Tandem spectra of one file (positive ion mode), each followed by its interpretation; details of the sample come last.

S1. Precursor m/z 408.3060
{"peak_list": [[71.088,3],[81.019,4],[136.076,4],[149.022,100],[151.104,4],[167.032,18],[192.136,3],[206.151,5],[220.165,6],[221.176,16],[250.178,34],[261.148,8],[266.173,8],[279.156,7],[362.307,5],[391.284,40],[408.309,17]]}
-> Ion C24H42NO4+, likely [M+NH4]+ of C24H38O4; structure open. Observed at 3.3 min.
Peak formulas, by exact mass: 81.019 = CH5O4+; 149.022 = C8H5O3+; 221.176 = C11H25O4+; 266.173 = C15H24NO3+; 362.307 = C23H40NO2+; 391.284 = C24H39O4+; 408.309 = C24H42NO4+ precursor
Ranked candidates for C24H38O4 [M+NH4]+: Bis(2-ethylhexyl) terephthalate, CCCCC(CC)COC(=O)c1ccc(C(=O)OCC(CC)CCCC)cc1: 0.30; bis(2-ethylhexyl) benzene-1,3-dicarboxylate, CCCCC(CC)COC(=O)c1cccc(C(=O)OCC(CC)CCCC)c1: 0.09; dioctyl benzene-1,4-dicarboxylate, CCCCCCCCOC(=O)c1ccc(C(=O)OCCCCCCCC)cc1: 0.06; bis(6-methylheptyl) benzene-1,3-dicarboxylate, CC(C)CCCCCOC(=O)c1cccc(C(=O)OCCCCCC(C)C)c1: 0.04; dioctyl benzene-1,3-dicarboxylate, CCCCCCCCOC(=O)c1cccc(C(=O)OCCCCCCCC)c1: 0.04; something else: 0.47

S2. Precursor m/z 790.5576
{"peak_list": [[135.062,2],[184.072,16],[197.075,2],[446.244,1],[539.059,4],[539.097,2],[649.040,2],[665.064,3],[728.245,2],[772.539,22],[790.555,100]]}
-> Ion formula probably C42H81NO10P+. Observed at 3.3 min.

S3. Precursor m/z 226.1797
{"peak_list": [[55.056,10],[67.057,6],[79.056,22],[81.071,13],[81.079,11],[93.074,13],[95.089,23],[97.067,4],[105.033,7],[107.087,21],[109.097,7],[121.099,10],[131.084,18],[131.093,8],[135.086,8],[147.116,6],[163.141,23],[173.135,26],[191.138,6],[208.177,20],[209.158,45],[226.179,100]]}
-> Ion formula probably C13H24NO2+. Much of the strong signal is not assigned to this ion. Observed at 3.3 min.

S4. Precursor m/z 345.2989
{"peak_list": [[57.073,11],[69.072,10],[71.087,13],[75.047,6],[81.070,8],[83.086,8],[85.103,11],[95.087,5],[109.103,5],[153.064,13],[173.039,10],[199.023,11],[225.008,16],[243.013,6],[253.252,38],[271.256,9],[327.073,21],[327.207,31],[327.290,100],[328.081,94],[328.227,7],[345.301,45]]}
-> Ion C20H41O4+, likely [M+H]+ of C20H40O4; structure open. Observed at 3.3 min.

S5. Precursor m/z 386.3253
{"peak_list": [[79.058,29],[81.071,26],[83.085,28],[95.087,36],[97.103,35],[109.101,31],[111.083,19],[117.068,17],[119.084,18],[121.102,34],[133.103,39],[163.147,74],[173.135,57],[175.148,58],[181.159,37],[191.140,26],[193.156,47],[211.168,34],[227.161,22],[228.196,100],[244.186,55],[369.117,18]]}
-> Ion formula probably C22H44NO4+. This ion alone may not settle the call. Observed at 3.3 min.

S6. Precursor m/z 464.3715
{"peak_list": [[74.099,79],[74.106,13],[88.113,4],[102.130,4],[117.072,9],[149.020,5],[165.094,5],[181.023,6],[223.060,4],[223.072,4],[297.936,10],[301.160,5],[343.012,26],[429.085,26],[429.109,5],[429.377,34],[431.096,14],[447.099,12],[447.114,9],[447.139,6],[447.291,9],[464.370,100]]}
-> Likely siloxane background ion. This scan alone may not settle the call. Observed at 3.9 min.

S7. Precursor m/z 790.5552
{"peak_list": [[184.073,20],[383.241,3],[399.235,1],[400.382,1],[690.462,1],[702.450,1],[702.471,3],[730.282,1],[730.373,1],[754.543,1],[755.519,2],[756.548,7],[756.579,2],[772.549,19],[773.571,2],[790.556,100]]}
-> Ion formula probably C42H81NO10P+. Observed at 4.3 min.
Peak formulas, by exact mass: 184.073 = C5H15NO4P+; 383.241 = C21H35O6+; 399.235 = C21H35O7+; 702.471 = C37H69NO9P+; 755.519 = C42H76O9P+; 772.549 = C42H79NO9P+; 790.556 = C42H81NO10P+ precursor

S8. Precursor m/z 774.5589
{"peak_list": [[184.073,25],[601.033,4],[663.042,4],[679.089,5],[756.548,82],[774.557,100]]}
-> Likely the lipid PC 34:2;O (C42H80NO9P, [M+H]+). Observed at 4.6 min.
Peak formulas, by exact mass: 184.073 = C5H15NO4P+; 756.548 = C42H79NO8P+; 774.557 = C42H81NO9P+ precursor

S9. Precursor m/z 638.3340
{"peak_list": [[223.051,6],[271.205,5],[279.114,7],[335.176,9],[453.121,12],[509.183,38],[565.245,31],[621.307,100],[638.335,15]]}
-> Ion formula probably C33H54NO7P2+. Observed at 4.9 min.
Peak formulas, by exact mass: 223.051 = C11H12O3P+; 271.205 = C19H27O+; 453.121 = C21H27O7P2+; 509.183 = C25H35O7P2+; 565.245 = C29H43O7P2+; 621.307 = C33H51O7P2+; 638.335 = C33H54NO7P2+ precursor
Ranked candidates for C33H50O7P2 [M+NH4]+: CC(C)(C)c1ccc(OP2OCC3(CO2)COP(=O)(Oc2ccc(C(C)(C)C)cc2C(C)(C)C)OC3)c(C(C)(C)C)c1: 0.39; something else: 0.61

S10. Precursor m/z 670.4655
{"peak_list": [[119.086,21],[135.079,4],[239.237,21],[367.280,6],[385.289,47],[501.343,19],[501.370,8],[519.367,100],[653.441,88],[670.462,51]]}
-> Ion formula probably C40H64NO7+. Observed at 5.2 min.
Peak formulas, by exact mass: 119.086 = C9H11+; 239.237 = C16H31O+; 519.367 = C31H51O6+; 653.441 = C40H61O7+; 670.462 = C40H64NO7+ precursor

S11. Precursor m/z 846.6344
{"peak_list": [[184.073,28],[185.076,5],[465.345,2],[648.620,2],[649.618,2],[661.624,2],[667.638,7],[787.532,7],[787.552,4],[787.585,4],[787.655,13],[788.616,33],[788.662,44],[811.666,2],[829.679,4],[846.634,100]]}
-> Ion formula probably C48H90NNaO7P+. This ion alone may not settle the call. Observed at 7.7 min.

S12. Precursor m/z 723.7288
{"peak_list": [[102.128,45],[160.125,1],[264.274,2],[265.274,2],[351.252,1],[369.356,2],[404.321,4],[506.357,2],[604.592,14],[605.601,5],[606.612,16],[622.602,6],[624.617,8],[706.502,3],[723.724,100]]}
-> Fragments with one fitting formula: 102.128 C6H16N+. Formula candidates: C46H95N2O3+, score 0.18. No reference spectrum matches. Observed at 8.5 min.

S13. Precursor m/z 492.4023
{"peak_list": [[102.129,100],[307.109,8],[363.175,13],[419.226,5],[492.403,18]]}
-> Fragments with one fitting formula: 102.129 C6H16N+. Formula candidates: C30H54NO4+, score 0.35. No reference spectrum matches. Observed at 8.9 min.

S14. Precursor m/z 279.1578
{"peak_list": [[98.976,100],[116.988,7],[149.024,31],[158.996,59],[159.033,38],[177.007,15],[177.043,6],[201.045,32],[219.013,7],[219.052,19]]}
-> Probably not a sample metabolite as such: calcium adduct ion, CaC10H27N2O4+. Observed at 9.0 min.

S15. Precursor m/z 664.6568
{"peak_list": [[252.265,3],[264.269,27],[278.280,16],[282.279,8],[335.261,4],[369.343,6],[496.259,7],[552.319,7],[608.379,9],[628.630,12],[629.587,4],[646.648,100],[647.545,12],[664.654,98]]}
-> Mass differences fit H2O to 646.648. Formula candidates: C43H86NO3+, score 0.90. The first would be C43H85NO3 as [M+H]+. If C43H86NO3+: peaks explained: 646.648 C43H84NO2+, 282.279 C18H36NO+, 264.269 C18H34N+. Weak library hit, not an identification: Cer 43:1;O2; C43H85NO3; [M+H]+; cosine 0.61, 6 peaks. Observed at 9.0 min.

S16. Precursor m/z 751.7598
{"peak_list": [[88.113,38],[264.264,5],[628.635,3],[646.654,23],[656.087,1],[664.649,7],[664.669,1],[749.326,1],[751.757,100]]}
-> Fragments with one fitting formula: 88.113 C5H14N+. Formula candidates: C48H99N2O3+, score 0.10. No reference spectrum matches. Observed at 9.2 min.

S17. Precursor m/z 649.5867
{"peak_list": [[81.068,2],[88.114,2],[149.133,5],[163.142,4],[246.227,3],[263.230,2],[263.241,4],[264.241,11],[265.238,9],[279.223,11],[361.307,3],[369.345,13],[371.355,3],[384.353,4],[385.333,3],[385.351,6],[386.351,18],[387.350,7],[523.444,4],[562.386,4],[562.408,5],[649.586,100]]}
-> Fragments with one fitting formula: 149.133 C11H17+. No formula scored well. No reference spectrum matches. Observed at 9.5 min.

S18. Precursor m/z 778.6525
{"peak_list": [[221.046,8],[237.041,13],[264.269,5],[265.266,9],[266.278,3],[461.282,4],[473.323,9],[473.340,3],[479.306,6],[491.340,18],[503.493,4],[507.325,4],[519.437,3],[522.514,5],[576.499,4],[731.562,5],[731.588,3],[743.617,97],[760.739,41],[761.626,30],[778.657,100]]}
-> Ion formula probably C47H88NO7+. Observed at 9.6 min.
Peak formulas, by exact mass: 221.046 = C11H9O5+; 237.041 = C11H9O6+; 264.269 = C18H34N+; 743.617 = C47H83O6+; 761.626 = C47H85O7+; 778.657 = C47H88NO7+ precursor

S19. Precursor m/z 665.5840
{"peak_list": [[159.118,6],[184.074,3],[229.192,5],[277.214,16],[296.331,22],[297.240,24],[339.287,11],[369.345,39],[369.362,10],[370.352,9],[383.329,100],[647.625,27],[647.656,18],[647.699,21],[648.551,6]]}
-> Ion formula probably C45H77O3+. This ion alone may not settle the call. Observed at 9.7 min.
Peak formulas, by exact mass: 277.214 = C18H29O2+; 297.240 = C18H33O3+; 339.287 = C21H39O3+; 383.329 = C27H43O+

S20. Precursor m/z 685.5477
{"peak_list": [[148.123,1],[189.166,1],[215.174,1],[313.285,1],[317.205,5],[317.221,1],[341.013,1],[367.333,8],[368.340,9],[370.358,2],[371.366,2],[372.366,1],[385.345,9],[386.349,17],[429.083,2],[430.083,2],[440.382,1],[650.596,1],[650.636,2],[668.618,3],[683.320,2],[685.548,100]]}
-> Tentatively the lipid CE 18:3;O (C45H74O3, [M+Na]+). This scan alone may not settle the call. Observed at 9.7 min.

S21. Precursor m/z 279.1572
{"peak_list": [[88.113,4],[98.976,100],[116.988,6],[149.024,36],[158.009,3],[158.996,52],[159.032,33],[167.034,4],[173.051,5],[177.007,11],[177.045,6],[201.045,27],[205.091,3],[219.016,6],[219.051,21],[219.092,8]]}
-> Probably not a sample metabolite as such: calcium adduct ion, CaC10H27N2O4+. Observed at 11.6 min.

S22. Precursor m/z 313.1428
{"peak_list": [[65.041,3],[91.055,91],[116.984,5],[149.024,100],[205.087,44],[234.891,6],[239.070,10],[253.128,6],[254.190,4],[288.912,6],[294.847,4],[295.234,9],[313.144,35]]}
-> Likely Benzyl butyl phthalate, CCCCOC(=O)c1ccccc1C(=O)OCc1ccccc1 or a close isomer (C19H20O4, [M+H]+). Observed at 18.2 min.
Peak formulas, by exact mass: 91.055 = C7H7+; 149.024 = C8H5O3+; 205.087 = C12H13O3+; 239.070 = C15H11O3+; 313.144 = C19H21O4+ precursor
Ranked candidates for C19H20O4 [M+H]+: Benzyl butyl phthalate, CCCCOC(=O)c1ccccc1C(=O)OCc1ccccc1: 0.44; something else: 0.56

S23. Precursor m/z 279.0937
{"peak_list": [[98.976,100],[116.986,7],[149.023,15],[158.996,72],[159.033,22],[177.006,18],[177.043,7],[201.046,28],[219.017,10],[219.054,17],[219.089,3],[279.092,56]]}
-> Composition C18H16OP+; not identified further. Much of the strong signal is not assigned to this ion. Observed at 18.3 min.

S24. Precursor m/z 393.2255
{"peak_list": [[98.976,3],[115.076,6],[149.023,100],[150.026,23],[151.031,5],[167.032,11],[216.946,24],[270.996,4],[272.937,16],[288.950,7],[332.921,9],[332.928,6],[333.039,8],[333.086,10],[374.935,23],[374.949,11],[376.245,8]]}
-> Ion C22H33O6+, likely [M+H]+ of C22H32O6; structure open. Observed at 18.6 min.

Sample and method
Run type: pooled QC
Project: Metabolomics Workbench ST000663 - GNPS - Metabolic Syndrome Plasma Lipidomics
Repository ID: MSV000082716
